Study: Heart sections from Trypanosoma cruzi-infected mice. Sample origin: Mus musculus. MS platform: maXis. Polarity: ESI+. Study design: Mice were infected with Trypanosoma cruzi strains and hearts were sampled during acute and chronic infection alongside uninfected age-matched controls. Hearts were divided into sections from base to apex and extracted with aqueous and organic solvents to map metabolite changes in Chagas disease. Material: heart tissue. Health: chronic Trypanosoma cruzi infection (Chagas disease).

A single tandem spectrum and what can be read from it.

{"SpectrumId": "S1", "PrecMz": 304.1500, "RtSeconds": 148, "mz": [95.049, 81.035, 117.069, 84.080, 85.030, 85.065, 105.069, 93.069, 81.071, 83.051, 92.058, 132.046, 150.106, 127.035, 113.061, 79.055, 130.061, 123.057, 147.079, 146.049, 242.138, 91.057, 98.061, 114.056, 151.040, 168.138, 203.108, 132.076], "RelativeIntensity": [100, 95, 91, 89, 70, 69, 65, 63, 60, 59, 58, 57, 55, 53, 51, 50, 50, 47, 47, 46, 46, 45, 45, 45, 43, 43, 42, 40], "ann": ["C6H7O+", "C5H5O+", "", "C5H10N+", "C4H5O2+", "C5H9O+", "", "C7H9+", "C6H9+", "C5H7O+", "", "C8H6NO+ (loss of C4H16N2O5)", "", "", "C6H9O2+ (loss of C6H13N3O4)", "C6H7+", "C4H8N3O2+ (loss of C8H14O4)", "C6H7N2O+ (loss of C6H15NO5)", "C5H11N2O3+ (loss of C7H11NO3)", "", "", "", "C5H8NO+", "C5H8NO2+ (loss of C7H14N2O4)", "C8H7O3+ (loss of C4H15N3O3)", "", "", "C4H10N3O2+ (loss of C8H12O4)"]}
Best ion formula, uncertain: C12H22N3O6+. The call may need more than this one scan.
